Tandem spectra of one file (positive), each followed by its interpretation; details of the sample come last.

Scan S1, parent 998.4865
319.165 : 8
278.152 : 17
251.102 : 9
229.119 : 33
201.124 : 100 = C9H17N2O3+
169.133 : 9 = C9H17N2O+
147.113 : 21 = C6H15N2O2+
136.076 : 61 = C8H10NO+
130.086 : 19 = C6H12NO2+
129.102 : 23 = C6H13N2O+
86.097 : 40 = C5H12N+
84.081 : 11 = C5H10N+
72.081 : 8 = C4H10N+
70.066 : 10 = C4H8N+
Result: Ion C44H72N9O15S+, likely [M+H]+ of C44H71N9O15S; structure open. (p = 0.82). Eluted at 195 s.
Possible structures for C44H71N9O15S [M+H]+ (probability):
- CSCCC(NC(=O)C(CC(C)C)NC(=O)C(Cc1ccc(O)cc1)NC(=O)C(CC(=O)O)NC(=O)C(NC(=O)C(CC(C)C)NC(=O)C(N)CC(=O)O)C(C)O)C(=O)NC(CCCCN)C(=O)O (in silico) 10%
- something else 90%

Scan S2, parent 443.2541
443.257 : 18 = precursor
295.202 : 31 = C16H27N2O3+
278.174 : 16
277.190 : 20 = C16H25N2O2+
206.118 : 100 = C12H16NO2+
149.060 : 5 = C9H9O2+
130.123 : 52 = C7H16NO+
120.081 : 7 = C8H10N+
116.107 : 6 = C6H14NO+
110.071 : 6
107.049 : 20 = C7H7O+
86.097 : 30 = C5H12N+
72.081 : 12 = C4H10N+
70.065 : 10 = C4H8N+
Result: Ion C25H35N2O5+, likely [M+H]+ of C25H34N2O5; structure open. This scan alone may not settle the call. (p = 0.75). Eluted at 196 s.
Possible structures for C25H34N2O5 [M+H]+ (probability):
- O=C(CCc1ccc(O)cc1)NCCCN(CCCCO)C(=O)CCc1ccc(O)cc1 (in silico) 13%
- something else 87%

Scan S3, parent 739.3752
739.378 : 100 = precursor
636.354 : 12 = C33H46N7O6+
440.226 : 55
321.155 : 21
293.159 : 69
129.103 : 11 = C6H13N2O+
120.081 : 44 = C8H10N+
110.072 : 10 = C5H8N3+
101.071 : 11 = C4H9N2O+
86.097 : 81 = C5H12N+
84.081 : 10 = C5H10N+
84.045 : 12 = C4H6NO+
72.081 : 41 = C4H10N+
70.065 : 85 = C4H8N+
Result: Tentative composition C34H52N8NaO9+. This ion alone may not settle the call. (p = 0.73). Eluted at 196 s.

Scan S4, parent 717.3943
446.242 : 6
419.230 : 11
299.171 : 46
272.160 : 52 = C12H22N3O4+
197.129 : 29 = C10H17N2O2+
171.113 : 29 = C8H15N2O2+
169.134 : 35 = C9H17N2O+
143.118 : 44 = C7H15N2O+
120.081 : 11 = C8H10N+
101.071 : 100 = C4H9N2O+
86.097 : 40 = C5H12N+
84.045 : 33 = C4H6NO+
72.081 : 17 = C4H10N+
70.065 : 61 = C4H8N+
Result: Ion C34H53N8O9+, likely [M+H]+ of C34H52N8O9; structure open. (p = 0.74). Eluted at 196 s.

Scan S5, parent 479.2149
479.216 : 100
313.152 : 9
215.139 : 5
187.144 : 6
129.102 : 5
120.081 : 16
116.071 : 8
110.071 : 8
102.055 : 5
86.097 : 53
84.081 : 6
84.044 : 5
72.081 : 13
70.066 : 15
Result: Low-mass fragments fit 129.102 C6H13N2O+, 120.081 C8H10N+, 116.071 C5H10NO2+, 110.071 C5H8N3+, 102.055 C4H8NO2+, 86.097 C5H12N+, 84.081 C5H10N+, 84.044 C4H6NO+, 72.081 C4H10N+, 70.066 C4H8N+. No formula scored well. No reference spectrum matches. Eluted at 196 s.

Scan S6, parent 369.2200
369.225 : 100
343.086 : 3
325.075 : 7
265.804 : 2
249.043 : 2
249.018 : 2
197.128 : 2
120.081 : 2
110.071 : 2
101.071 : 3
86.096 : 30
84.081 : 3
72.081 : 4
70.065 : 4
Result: Low-mass fragments fit 120.081 C8H10N+, 110.071 C5H8N3+, 101.071 C4H9N2O+, 86.096 C5H12N+, 84.081 C5H10N+, 72.081 C4H10N+, 70.065 C4H8N+. Candidate ion formulas, none certain: C19H33N2O3S+, score 0.43. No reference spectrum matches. Eluted at 198 s.

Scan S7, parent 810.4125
810.415 : 66 = precursor
707.378 : 13 = C35H49N9O7+•
511.266 : 77
441.209 : 12
392.190 : 14
364.196 : 100
281.160 : 11
136.076 : 12 = C8H10NO+
129.103 : 15 = C6H13N2O+
120.081 : 35 = C8H10N+
86.097 : 72 = C5H12N+
84.081 : 12 = C5H10N+
72.081 : 39 = C4H10N+
70.066 : 78 = C4H8N+
Result: Ion C37H57N9NaO10+, likely [M+Na]+ of C37H57N9O10; structure open. This ion alone may not settle the call. (p = 0.75). Eluted at 199 s.

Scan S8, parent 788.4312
517.276 : 13
276.134 : 16 = C14H18N3O3+
272.161 : 31 = C12H22N3O4+
242.150 : 30 = C11H20N3O3+
231.113 : 17 = C13H15N2O2+
197.129 : 27 = C10H17N2O2+
169.134 : 38 = C9H17N2O+
143.118 : 15 = C7H15N2O+
120.081 : 16 = C8H10N+
101.071 : 37 = C4H9N2O+
86.097 : 100 = C5H12N+
84.045 : 18 = C4H6NO+
72.081 : 15 = C4H10N+
70.065 : 52 = C4H8N+
Result: Ion C37H58N9O10+, likely [M+H]+ of C37H57N9O10; structure open. Class: Polypeptides. (p = 0.80). Eluted at 199 s.

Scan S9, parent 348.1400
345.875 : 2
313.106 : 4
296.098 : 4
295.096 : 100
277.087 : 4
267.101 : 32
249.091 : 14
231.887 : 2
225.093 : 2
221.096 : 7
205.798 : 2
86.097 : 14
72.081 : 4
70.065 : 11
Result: Low-mass fragments fit 86.097 C5H12N+, 70.065 C4H8N+. No formula scored well. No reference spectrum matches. Eluted at 200 s.

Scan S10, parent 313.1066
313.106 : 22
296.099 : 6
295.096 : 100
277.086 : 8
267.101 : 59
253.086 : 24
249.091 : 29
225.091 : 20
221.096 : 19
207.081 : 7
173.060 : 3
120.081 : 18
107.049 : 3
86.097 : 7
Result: Mass differences fit H2O to 295.096, CH2O2 to 267.101, C2H4O2 to 253.086, CH2O2 + H2O to 249.091. Candidate ion formulas, none certain: C18H17O5+, score 0.84; C10H21N2O7S+, score 0.13. The first would be C18H16O5 as [M+H]+. Assuming C18H17O5+: peaks explained: 295.096 C18H15O4+, 277.086 C18H13O3+, 267.101 C17H15O3+, 253.086 C16H13O3+, 249.091 C17H13O2+, 225.091 C15H13O2+, 221.096 C16H13O+, 207.081 C15H11O+. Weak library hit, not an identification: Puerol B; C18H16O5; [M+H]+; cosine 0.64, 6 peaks. Eluted at 200 s.

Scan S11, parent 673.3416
673.343 : 100 = precursor
553.300 : 40
511.289 : 44
414.238 : 19
364.220 : 14 = C17H31N3NaO4+
344.173 : 28 = C20H23N3NaO+
343.164 : 24
319.163 : 24
304.114 : 19
138.053 : 19 = C5H9NNaO2+
120.081 : 14 = C8H10N+
86.097 : 56 = C5H12N+
72.081 : 22 = C4H10N+
70.065 : 31 = C4H8N+
Result: Tentative composition C32H50N4NaO10+. (p = 0.71). Eluted at 201 s.

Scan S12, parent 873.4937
245.077 : 30 = C9H13N2O6+
243.135 : 8
229.118 : 19 = C10H17N2O4+
217.081 : 17 = C8H13N2O5+
215.139 : 20 = C10H19N2O3+
213.160 : 23 = C11H21N2O2+
187.144 : 11 = C9H19N2O2+
185.165 : 21 = C10H21N2O+
129.103 : 11 = C6H13N2O+
102.055 : 8 = C4H8NO2+
86.097 : 100 = C5H12N+
84.045 : 12 = C4H6NO+
72.081 : 60 = C4H10N+
70.065 : 45 = C4H8N+
Result: Tentative composition C39H69N8O14+. (p = 0.62). Eluted at 202 s.

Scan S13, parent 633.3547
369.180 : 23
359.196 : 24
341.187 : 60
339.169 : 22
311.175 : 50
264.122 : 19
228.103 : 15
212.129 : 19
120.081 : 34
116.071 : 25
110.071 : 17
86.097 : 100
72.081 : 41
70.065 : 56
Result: Low-mass fragments fit 120.081 C8H10N+, 116.071 C5H10NO2+, 110.071 C5H8N3+, 86.097 C5H12N+, 72.081 C4H10N+, 70.065 C4H8N+. No formula scored well. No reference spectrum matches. Eluted at 202 s.

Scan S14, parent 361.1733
361.174 : 100 = precursor
237.035 : 6
204.064 : 67 = C9H11NNaO3+
201.123 : 6 = C9H17N2O3+
175.119 : 7
148.073 : 7 = C7H11NNaO+
131.081 : 11 = C5H11N2O2+
120.081 : 11 = C8H10N+
110.071 : 24
86.097 : 66 = C5H12N+
84.081 : 10 = C5H10N+
72.081 : 8 = C4H10N+
70.065 : 28 = C4H8N+
60.045 : 11 = C2H6NO+
Result: Tentative composition C17H26N2NaO5+. This ion alone may not settle the call. (p = 0.75). Eluted at 202 s.

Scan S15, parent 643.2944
643.297 : 5 = precursor
301.153 : 4
169.134 : 4
136.076 : 10 = C8H10NO+
129.102 : 11 = C6H13N2O+
120.081 : 20 = C8H10N+
110.071 : 13 = C5H8N3+
102.055 : 9 = C4H8NO2+
101.071 : 9 = C4H9N2O+
86.097 : 100 = C5H12N+
84.081 : 12 = C5H10N+
84.045 : 11 = C4H6NO+
72.081 : 28 = C4H10N+
70.065 : 43 = C4H8N+
Result: Ion C30H44N4NaO10+, likely [M+Na]+ of C30H44N4O10; structure open. This ion alone may not settle the call. (p = 0.70). Eluted at 203 s.

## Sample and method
Organism: Mus musculus
Instrument: Q Exactive
This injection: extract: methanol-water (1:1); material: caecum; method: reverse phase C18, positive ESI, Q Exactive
Data set: ABX 3D Mouse Plates 1-16
Tags: 3DMouse
